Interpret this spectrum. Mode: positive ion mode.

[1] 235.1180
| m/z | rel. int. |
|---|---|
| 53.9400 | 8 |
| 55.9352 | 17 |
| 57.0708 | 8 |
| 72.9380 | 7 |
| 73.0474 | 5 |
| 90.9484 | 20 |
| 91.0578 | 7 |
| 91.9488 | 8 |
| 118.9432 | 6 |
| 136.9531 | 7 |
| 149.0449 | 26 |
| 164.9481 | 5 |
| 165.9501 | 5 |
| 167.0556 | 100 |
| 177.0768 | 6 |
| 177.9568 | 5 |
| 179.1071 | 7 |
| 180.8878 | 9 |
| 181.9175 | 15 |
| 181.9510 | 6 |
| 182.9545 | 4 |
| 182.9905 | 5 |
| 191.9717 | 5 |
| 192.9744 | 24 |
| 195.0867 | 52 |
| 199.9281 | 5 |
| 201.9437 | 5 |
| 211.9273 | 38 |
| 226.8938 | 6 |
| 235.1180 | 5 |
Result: Reads as siloxane background ion. A better scan would help confirm this. Estimated probability 0.93. RT = 0.2 min

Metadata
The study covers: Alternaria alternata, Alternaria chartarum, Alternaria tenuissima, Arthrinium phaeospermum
Instrument: Q Exactive Plus
Preparation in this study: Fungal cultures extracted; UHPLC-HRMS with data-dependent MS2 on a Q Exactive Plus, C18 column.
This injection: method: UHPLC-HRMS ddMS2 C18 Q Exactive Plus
Data set: environmental fungi dataset 01
Tags: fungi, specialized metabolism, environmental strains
